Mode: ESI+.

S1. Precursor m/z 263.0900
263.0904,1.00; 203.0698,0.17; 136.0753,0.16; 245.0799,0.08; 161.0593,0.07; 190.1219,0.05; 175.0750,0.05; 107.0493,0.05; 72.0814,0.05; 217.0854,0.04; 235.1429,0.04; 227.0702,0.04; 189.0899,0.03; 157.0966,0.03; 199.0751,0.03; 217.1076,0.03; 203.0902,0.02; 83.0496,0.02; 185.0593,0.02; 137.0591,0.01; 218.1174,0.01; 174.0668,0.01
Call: Tentative composition C14H15O5+. (p = 0.66). Retention 919 s.
Assigned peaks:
83.0496 C5H7O+
107.0493 C7H7O+
137.0591 C8H9O2+
161.0593 C10H9O2+
175.0750 C11H11O2+ (C3H4O3 lost)
185.0593 C12H9O2+ (C2H6O3 lost)
189.0899 C12H13O2+ (C2H2O3 lost)
199.0751 C13H11O2+ (CH2O2 + H2O lost)
203.0698 C12H11O3+ (C2H4O2 lost)
217.0854 C13H13O3+ (CH2O2 lost)
227.0702 C14H11O3+ (2 H2O lost)
245.0799 C14H13O4+ (H2O lost)
263.0904 C14H15O5+ (precursor)

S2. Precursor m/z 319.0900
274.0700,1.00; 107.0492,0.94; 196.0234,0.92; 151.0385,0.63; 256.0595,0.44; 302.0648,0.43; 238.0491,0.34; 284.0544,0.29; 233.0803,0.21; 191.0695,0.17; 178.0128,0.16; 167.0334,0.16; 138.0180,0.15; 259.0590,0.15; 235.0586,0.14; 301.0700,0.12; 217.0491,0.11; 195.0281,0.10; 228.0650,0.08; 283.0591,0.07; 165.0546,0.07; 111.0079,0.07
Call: Ion C15H15N2O6+, likely [M+H]+ of C15H14N2O6; structure open. (p = 0.85). Retention 955 s.
Assigned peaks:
107.0492 C7H7O+
111.0079 C5H3O3+
138.0180 C6H4NO3+
151.0385 C8H7O3+
165.0546 C9H9O3+
167.0334 C8H7O4+
191.0695 C11H11O3+
195.0281 C9H7O5+
196.0234 C8H6NO5+
217.0491 C12H9O4+
228.0650 C13H10NO3+ (C2H5NO3 lost)
233.0803 C13H13O4+ (C2H2N2O2 lost)
235.0586 C12H11O5+ (C3H4N2O lost)
238.0491 C14H8NO3+ (CH7NO3 lost)
256.0595 C14H10NO4+ (CH5NO2 lost)
259.0590 C14H11O5+ (CH4N2O lost)
274.0700 C14H12NO5+ (CH3NO lost)
284.0544 C15H10NO5+ (H2O + NH3 lost)
302.0648 C15H12NO6+ (NH3 lost)

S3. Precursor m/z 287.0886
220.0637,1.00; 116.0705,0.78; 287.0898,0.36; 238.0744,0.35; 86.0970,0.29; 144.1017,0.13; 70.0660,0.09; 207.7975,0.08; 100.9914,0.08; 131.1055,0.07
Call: Fragments with one fitting formula: 116.0705 C5H10NO2+, 86.0970 C5H12N+. Often a marker: 86.0970 (leucine or isoleucine immonium); isomers are possible. Formula: undetermined. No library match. Retention 920 s.

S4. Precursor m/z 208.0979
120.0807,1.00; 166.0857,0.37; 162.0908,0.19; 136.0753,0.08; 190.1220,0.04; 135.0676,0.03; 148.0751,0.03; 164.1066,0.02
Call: [M+H]+ of C11H13NO3; probably N-acetylphenylalanine, CC(=O)NC(Cc1ccccc1)C(=O)O or a near isomer. Likely class: Carboxylic acids and derivatives. (p = 0.75). Retention 973 s.
Assigned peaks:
120.0807 C8H10N+ (C3H4O3 lost)
136.0753 C8H10NO+ (C3H4O2 lost)
162.0908 C10H12NO+ (CH2O2 lost)
166.0857 C9H12NO2+ (C2H2O lost)
Structure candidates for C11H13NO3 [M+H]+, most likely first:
N-acetylphenylalanine, CC(=O)NC(Cc1ccccc1)C(=O)O 0.46
not listed 0.54

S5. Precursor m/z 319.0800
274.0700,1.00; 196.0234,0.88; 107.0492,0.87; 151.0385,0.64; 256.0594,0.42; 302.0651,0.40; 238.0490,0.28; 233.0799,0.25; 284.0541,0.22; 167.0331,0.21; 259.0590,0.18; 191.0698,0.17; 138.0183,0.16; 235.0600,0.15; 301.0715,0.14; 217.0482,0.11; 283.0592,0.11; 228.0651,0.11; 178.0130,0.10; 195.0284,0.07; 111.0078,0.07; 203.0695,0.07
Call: Composition C16H15O7+; not identified further. This scan alone may not settle the call. Retention 957 s.

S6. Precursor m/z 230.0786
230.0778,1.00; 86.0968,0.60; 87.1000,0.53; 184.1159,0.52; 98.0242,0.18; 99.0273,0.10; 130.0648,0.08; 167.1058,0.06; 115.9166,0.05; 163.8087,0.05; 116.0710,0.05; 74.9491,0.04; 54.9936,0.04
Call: Tentative composition C11H13NNaO3+. Retention 929 s.

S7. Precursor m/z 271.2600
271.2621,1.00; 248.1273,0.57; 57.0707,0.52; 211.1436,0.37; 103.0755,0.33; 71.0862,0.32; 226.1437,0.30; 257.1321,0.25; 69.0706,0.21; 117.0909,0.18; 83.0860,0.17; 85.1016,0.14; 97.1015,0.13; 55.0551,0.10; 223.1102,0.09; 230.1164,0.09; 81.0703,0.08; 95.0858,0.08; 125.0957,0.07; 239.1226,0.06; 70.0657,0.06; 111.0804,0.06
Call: Fragments with one fitting formula: 71.0862 C5H11+, 70.0657 C4H8N+, 69.0706 C5H9+, 57.0707 C4H9+. Formula: undetermined. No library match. Retention 918 s.

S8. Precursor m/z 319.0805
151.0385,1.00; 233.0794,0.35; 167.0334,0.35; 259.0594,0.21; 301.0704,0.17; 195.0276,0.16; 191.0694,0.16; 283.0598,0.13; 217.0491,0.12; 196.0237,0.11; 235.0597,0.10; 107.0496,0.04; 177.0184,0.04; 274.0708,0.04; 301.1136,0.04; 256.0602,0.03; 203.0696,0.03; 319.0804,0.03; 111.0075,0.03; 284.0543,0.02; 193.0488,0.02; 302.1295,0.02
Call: Likely SEK-4b, Cc1cc(O)cc2c1C(=O)CC(O)(Cc1cc(O)cc(=O)o1)O2 (C16H14O7, [M+H]+). (p = 0.78). Retention 909 s.
Assigned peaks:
107.0496 C7H7O+
151.0385 C8H7O3+
167.0334 C8H7O4+
177.0184 C9H5O4+
191.0694 C11H11O3+
195.0276 C9H7O5+
217.0491 C12H9O4+
233.0794 C13H13O4+ (C3H2O3 lost)
235.0597 C12H11O5+ (C4H4O2 lost)
259.0594 C14H11O5+ (C2H4O2 lost)
283.0598 C16H11O5+ (2 H2O lost)
301.0704 C16H13O6+ (H2O lost)
319.0804 C16H15O7+ (precursor)
Structure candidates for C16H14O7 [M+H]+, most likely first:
SEK-4b, Cc1cc(O)cc2c1C(=O)CC(O)(Cc1cc(O)cc(=O)o1)O2 0.78
Cc1cc(O)cc2oc(CC(=O)CC(=O)CC(=O)O)cc(=O)c12 0.04
not listed 0.18

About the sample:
Organism or sample type: Streptomyces coelicolor
Acquired on: Diones UltiMate 3000
Preparation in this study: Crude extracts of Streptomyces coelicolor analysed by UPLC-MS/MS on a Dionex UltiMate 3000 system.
Study: Streptomyces data August 2019
